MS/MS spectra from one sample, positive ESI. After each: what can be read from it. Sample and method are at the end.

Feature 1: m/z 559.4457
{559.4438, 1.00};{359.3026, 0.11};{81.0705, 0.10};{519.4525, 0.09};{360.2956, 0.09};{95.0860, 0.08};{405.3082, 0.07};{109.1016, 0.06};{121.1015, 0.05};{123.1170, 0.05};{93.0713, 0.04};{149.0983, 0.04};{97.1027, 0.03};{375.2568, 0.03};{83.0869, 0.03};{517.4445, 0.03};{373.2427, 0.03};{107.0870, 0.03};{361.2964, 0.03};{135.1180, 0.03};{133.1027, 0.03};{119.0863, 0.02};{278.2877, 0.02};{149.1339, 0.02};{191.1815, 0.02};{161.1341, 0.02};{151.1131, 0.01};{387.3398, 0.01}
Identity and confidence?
Small ions: 151.1131 C10H15O+, 149.1339 C11H17+, 135.1180 C10H15+, 123.1170 C9H15+, 119.0863 C9H11+, 109.1016 C8H13+, 95.0860 C7H11+, 81.0705 C6H9+. Eluted at 365 s.

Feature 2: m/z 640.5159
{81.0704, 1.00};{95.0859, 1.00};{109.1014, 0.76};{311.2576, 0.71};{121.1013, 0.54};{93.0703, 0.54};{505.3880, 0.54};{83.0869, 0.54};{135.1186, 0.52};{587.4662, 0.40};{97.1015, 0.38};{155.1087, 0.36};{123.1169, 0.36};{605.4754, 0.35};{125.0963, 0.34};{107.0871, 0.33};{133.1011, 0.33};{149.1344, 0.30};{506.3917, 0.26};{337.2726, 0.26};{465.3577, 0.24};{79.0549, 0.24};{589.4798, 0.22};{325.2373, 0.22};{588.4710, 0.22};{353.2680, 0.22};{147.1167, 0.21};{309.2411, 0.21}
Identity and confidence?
Best ion formula, uncertain: C37H70NO7+. Another ion of the same compound would help confirm this. Estimated probability 0.77. Eluted at 365 s.
Peak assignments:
79.0549 C6H7+
81.0704 C6H9+
93.0703 C7H9+
95.0859 C7H11+
97.1015 C7H13+
109.1014 C8H13+
123.1169 C9H15+
125.0963 C8H13O+
133.1011 C10H13+
147.1167 C11H15+
309.2411 C19H33O3+
311.2576 C19H35O3+
325.2373 C19H33O4+
337.2726 C21H37O3+
353.2680 C21H37O4+
465.3577 C28H49O5+
587.4662 C37H63O5+
605.4754 C37H65O6+

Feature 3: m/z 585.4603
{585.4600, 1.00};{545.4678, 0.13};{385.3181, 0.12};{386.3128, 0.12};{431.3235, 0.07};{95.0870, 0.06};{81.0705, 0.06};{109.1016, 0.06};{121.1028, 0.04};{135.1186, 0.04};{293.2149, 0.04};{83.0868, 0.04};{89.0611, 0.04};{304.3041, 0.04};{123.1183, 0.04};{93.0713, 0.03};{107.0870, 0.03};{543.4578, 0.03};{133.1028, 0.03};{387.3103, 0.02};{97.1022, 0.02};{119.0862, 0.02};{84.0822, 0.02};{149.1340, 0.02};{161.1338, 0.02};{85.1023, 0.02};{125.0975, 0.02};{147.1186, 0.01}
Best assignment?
Small ions: 161.1338 C12H17+, 119.0862 C9H11+, 109.1016 C8H13+, 97.1022 C7H13+, 85.1023 C6H13+, 81.0705 C6H9+. Eluted at 366 s.

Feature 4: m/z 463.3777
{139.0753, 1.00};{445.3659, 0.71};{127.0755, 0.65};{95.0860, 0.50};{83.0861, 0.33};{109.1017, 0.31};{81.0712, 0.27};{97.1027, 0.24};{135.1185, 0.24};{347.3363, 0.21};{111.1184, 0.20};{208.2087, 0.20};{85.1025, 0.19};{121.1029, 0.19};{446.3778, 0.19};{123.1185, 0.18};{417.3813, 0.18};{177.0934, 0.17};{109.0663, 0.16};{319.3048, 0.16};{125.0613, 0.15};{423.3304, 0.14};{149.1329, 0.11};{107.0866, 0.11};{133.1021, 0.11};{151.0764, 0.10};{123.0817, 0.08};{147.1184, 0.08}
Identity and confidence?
The ion is C29H51O4+. This scan alone may not settle the call. Estimated probability 0.93. Eluted at 367 s.
Possible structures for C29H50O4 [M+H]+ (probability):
Alpha-Tocospiro A, CC(=O)C1(O)C(C)=C(C)C(=O)C12CCC(C)(CCCC(C)CCCC(C)CCCC(C)C)O2 (19%)
CC(=O)C12OC(C)(CCCC(C)CCCC(C)CCCC(C)C)CCC1(O)C(=O)C(C)=C2C (19%)
CC1=C(C)C(=O)C2(C)OC(C)(CCCC(C)CCCC(C)CCCC(C)C)CCC2(O)C1=O (3%)
something else (59%)
Peak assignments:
83.0861 C6H11+
95.0860 C7H11+
107.0866 C8H11+
109.1017 C8H13+
123.0817 C8H11O+
127.0755 C7H11O2+
133.1021 C10H13+
139.0753 C8H11O2+
149.1329 C11H17+
151.0764 C9H11O2+
445.3659 C29H49O3+
446.3778 C29H50O3+•

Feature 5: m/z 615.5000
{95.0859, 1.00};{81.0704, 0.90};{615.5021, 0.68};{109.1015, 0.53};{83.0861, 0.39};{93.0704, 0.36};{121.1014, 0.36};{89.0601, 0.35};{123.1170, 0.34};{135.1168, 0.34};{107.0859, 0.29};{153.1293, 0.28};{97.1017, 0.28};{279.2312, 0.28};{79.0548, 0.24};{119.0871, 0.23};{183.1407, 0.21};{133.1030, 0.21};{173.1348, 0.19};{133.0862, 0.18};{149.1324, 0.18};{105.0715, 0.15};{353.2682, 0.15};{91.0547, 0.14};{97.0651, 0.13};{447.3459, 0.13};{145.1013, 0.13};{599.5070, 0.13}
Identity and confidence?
Best ion formula, uncertain: C39H67O5+. Estimated probability 0.68. Eluted at 367 s.
Peak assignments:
79.0548 C6H7+
81.0704 C6H9+
83.0861 C6H11+
91.0547 C7H7+
93.0704 C7H9+
95.0859 C7H11+
97.0651 C6H9O+
97.1017 C7H13+
107.0859 C8H11+
109.1015 C8H13+
123.1170 C9H15+
135.1168 C10H15+
145.1013 C11H13+
149.1324 C11H17+
279.2312 C18H31O2+
353.2682 C21H37O4+
447.3459 C28H47O4+
615.5021 C39H67O5+ (precursor)

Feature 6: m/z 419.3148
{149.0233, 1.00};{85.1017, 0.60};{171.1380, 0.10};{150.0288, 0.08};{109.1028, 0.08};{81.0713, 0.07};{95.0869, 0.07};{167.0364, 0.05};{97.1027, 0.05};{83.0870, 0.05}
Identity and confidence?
Likely formula C26H42O4 ([M+H]+, ion C26H43O4+). Likely class: Benzene and substituted derivatives. Estimated probability 0.95. Eluted at 368 s.
Possible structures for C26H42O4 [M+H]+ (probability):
Diisononyl phthalate, CC(C)CCCCCCOC(=O)c1ccccc1C(=O)OCCCCCCC(C)C (30%)
Bis(3,5,5-trimethylhexyl) phthalate, CC(CCOC(=O)c1ccccc1C(=O)OCCC(C)CC(C)(C)C)CC(C)(C)C (6%)
Dinonyl phthalate, CCCCCCCCCOC(=O)c1ccccc1C(=O)OCCCCCCCCC (5%)
something else (59%)
Peak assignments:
85.1017 C6H13+
149.0233 C8H5O3+
171.1380 C10H19O2+

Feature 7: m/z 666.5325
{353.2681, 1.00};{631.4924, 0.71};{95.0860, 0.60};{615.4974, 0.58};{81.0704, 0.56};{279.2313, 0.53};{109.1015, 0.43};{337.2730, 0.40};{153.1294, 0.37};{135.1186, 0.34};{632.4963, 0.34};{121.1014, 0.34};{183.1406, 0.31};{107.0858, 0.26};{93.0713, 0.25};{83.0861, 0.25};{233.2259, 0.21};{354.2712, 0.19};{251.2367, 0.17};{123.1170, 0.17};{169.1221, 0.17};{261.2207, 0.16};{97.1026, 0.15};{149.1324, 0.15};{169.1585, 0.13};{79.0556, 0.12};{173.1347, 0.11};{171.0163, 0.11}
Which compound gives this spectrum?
Best ion formula, uncertain: C39H72NO7+. Eluted at 368 s.
Peak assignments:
81.0704 C6H9+
83.0861 C6H11+
95.0860 C7H11+
107.0858 C8H11+
109.1015 C8H13+
123.1170 C9H15+
149.1324 C11H17+
169.1221 C10H17O2+
169.1585 C11H21O+
171.0163 C6H5NO5+•
233.2259 C17H29+
251.2367 C17H31O+
261.2207 C18H29O+
279.2313 C18H31O2+
337.2730 C21H37O3+
353.2681 C21H37O4+
631.4924 C39H67O6+

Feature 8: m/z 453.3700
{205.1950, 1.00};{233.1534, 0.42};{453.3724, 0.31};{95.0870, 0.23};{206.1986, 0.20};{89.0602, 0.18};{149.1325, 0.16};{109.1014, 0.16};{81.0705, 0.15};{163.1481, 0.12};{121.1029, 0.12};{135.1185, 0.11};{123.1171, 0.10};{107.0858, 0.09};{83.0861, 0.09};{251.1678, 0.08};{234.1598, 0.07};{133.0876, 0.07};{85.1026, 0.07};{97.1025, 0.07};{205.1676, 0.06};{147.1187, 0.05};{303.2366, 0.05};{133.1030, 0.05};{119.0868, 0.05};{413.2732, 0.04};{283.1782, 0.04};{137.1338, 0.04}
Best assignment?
Small ions: 163.1481 C12H19+, 149.1325 C11H17+, 123.1171 C9H15+, 109.1014 C8H13+, 107.0858 C8H11+, 89.0602 C4H9O2+, 83.0861 C6H11+, 81.0705 C6H9+. Commonly read as 89.0602 (polyethylene glycol unit), though other structures fit. Eluted at 368 s.

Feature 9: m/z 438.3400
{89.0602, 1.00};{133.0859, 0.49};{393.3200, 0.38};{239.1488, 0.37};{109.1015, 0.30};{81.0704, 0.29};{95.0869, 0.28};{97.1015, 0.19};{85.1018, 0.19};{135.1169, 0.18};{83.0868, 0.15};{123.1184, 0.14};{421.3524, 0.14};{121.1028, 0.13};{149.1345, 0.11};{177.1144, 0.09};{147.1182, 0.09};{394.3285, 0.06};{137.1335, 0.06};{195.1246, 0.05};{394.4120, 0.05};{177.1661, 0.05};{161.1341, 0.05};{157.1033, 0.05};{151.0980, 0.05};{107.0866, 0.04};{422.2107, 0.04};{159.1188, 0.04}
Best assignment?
Losses from the precursor: CH3NO to 393.3200. Small ions: 147.1182 C11H15+, 137.1335 C10H17+, 135.1169 C10H15+, 109.1015 C8H13+, 97.1015 C7H13+, 89.0602 C4H9O2+, 85.1018 C6H13+, 81.0704 C6H9+. Commonly read as 89.0602 (polyethylene glycol unit), though other structures fit. Formula candidates: C22H48NO7+ (score 0.11, explains 71%). Eluted at 369 s.

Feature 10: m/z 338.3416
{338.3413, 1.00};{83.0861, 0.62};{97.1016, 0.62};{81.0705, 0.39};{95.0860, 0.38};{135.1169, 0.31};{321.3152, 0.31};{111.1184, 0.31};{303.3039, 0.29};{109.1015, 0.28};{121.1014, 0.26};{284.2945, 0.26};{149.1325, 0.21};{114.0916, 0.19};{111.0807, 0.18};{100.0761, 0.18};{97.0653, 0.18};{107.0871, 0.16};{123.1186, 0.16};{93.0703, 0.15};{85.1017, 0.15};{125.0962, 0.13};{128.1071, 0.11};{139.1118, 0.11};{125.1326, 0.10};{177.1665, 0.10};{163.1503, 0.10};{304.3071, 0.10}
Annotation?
Likely formula C22H43NO ([M+H]+, ion C22H44NO+). Likely class: Fatty Acyls. Estimated probability 0.97. Eluted at 369 s.
Peak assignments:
81.0705 C6H9+
83.0861 C6H11+
85.1017 C6H13+
93.0703 C7H9+
95.0860 C7H11+
97.0653 C6H9O+
97.1016 C7H13+
100.0761 C5H10NO+
109.1015 C8H13+
111.0807 C7H11O+
114.0916 C6H12NO+
125.0962 C8H13O+
125.1326 C9H17+
128.1071 C7H14NO+
135.1169 C10H15+
139.1118 C9H15O+
149.1325 C11H17+
284.2945 C18H38NO+
303.3039 C22H39+
321.3152 C22H41O+
338.3413 C22H44NO+ (precursor)

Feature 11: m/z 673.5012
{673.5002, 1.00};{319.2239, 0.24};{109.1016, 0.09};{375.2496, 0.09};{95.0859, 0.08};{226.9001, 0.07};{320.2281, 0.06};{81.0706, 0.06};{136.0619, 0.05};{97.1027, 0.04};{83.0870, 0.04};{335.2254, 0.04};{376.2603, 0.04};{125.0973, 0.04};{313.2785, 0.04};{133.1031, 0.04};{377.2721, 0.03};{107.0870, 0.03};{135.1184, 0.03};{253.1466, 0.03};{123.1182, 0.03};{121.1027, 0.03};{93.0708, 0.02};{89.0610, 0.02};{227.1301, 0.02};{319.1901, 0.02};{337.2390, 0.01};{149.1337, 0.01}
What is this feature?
Best ion formula, uncertain: C39H70NaO7+. Eluted at 370 s.
Peak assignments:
81.0706 C6H9+
93.0708 C7H9+
95.0859 C7H11+
109.1016 C8H13+
125.0973 C8H13O+
149.1337 C11H17+
319.2239 C18H32NaO3+
337.2390 C20H33O4+
375.2496 C21H36NaO4+
673.5002 C39H70NaO7+ (precursor)

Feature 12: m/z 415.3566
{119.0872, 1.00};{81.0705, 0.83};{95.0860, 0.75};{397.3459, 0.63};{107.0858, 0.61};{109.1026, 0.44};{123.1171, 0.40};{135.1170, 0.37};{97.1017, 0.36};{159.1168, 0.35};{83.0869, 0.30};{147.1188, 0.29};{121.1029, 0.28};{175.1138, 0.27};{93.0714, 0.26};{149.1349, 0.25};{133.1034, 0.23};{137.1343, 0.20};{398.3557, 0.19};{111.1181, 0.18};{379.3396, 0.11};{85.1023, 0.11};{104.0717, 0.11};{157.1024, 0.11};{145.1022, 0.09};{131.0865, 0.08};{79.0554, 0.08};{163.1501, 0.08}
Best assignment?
Losses from the precursor: H2O to 397.3459. Small ions: 159.1168 C12H15+, 157.1024 C12H13+, 145.1022 C11H13+, 135.1170 C10H15+, 131.0865 C10H11+, 123.1171 C9H15+, 111.1181 C8H15+, 107.0858 C8H11+, 104.0717 C4H10NO2+, 97.1017 C7H13+, 95.0860 C7H11+, 85.1023 C6H13+, 81.0705 C6H9+, 79.0554 C6H7+. Eluted at 370 s.

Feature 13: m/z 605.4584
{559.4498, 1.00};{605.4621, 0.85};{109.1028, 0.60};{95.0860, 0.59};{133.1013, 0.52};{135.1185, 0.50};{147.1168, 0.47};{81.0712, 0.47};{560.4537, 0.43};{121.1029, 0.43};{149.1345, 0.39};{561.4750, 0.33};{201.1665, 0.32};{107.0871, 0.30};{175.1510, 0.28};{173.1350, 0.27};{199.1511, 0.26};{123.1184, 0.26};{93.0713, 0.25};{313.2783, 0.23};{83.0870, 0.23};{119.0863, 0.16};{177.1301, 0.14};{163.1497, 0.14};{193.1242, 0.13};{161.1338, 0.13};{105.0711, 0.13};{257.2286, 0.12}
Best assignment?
Small ions: 161.1338 C12H17+, 147.1168 C11H15+, 133.1013 C10H13+, 119.0863 C9H11+, 105.0711 C8H9+, 95.0860 C7H11+. Eluted at 371 s.

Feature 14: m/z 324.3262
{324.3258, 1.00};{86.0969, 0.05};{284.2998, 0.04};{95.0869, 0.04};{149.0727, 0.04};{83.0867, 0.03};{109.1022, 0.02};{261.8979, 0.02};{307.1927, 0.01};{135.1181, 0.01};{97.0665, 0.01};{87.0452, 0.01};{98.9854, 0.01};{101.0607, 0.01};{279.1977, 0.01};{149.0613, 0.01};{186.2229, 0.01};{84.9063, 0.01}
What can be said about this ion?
Small ions: 109.1022 C8H13+, 101.0607 C5H9O2+, 87.0452 C4H7O2+, 86.0969 C5H12N+, 83.0867 C6H11+. Commonly read as 86.0969 (leucine or isoleucine immonium), though other structures fit. Eluted at 371 s.

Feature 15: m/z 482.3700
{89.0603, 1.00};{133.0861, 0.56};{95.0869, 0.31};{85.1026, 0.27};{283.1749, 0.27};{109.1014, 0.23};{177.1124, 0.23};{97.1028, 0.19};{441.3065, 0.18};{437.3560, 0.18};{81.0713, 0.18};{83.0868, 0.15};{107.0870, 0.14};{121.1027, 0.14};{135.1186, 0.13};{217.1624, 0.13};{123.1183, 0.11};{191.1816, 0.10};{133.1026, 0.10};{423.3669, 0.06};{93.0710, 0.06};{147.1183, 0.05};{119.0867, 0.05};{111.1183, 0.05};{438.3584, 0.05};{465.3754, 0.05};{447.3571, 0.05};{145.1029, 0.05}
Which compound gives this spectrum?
Best ion formula, uncertain: C24H52NO8+. This scan alone may not settle the call. Eluted at 371 s.

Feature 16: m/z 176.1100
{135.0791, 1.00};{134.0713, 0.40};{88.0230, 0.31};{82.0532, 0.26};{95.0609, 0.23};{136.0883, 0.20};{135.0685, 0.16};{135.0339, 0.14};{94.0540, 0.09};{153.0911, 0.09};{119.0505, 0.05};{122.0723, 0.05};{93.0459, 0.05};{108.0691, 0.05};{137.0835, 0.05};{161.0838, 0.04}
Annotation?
No confident match or formula. Eluted at 372 s.

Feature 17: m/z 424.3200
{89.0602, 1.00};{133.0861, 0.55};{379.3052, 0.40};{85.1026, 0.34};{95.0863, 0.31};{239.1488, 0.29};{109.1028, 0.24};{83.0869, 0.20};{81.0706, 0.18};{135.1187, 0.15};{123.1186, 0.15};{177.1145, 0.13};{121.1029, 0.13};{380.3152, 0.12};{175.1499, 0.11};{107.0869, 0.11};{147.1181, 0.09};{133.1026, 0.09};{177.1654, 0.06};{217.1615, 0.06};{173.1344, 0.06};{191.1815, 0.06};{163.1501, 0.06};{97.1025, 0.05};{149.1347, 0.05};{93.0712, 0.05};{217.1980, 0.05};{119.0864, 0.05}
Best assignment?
Small ions: 147.1181 C11H15+, 95.0863 C7H11+, 89.0602 C4H9O2+, 81.0706 C6H9+. Commonly read as 89.0602 (polyethylene glycol unit), though other structures fit. Eluted at 372 s.

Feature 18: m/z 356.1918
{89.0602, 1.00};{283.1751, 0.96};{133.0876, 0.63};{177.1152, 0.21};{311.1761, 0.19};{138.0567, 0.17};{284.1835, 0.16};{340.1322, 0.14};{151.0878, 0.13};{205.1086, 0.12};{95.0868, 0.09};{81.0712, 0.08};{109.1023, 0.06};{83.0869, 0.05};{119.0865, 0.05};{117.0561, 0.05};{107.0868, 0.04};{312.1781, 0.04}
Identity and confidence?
Best ion formula, uncertain: C14H30NO9+. The call may need more than this one scan. Estimated probability 0.71. Eluted at 372 s.
Peak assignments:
89.0602 C4H9O2+
107.0868 C8H11+
109.1023 C8H13+
119.0865 C9H11+
177.1152 C11H15NO+•
205.1086 C9H17O5+
283.1751 C12H27O7+

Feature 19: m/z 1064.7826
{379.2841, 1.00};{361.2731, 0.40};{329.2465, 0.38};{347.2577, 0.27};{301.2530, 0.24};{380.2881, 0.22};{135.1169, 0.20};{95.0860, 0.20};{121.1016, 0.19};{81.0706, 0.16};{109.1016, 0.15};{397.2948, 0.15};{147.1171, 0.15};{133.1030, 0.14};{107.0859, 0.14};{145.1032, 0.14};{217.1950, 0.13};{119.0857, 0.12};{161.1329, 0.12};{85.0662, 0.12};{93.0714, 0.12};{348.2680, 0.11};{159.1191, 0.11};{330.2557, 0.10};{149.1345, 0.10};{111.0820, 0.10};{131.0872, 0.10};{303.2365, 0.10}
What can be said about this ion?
Small ions: 161.1329 C12H17+, 147.1171 C11H15+, 135.1169 C10H15+, 119.0857 C9H11+, 109.1016 C8H13+, 107.0859 C8H11+, 95.0860 C7H11+, 81.0706 C6H9+. Eluted at 373 s.

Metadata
Organism listed for the study: Homo sapiens
Acquired on: Q Exactive
Preparation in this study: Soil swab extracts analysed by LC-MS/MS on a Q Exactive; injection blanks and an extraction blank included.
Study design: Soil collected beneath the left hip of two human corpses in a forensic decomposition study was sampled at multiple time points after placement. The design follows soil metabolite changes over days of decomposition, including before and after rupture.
Material: soil beneath corpse left hip
Health: post rupture
Setting: pine forest
Time: 12 days since placement
Treatment: corpse decomposition
Data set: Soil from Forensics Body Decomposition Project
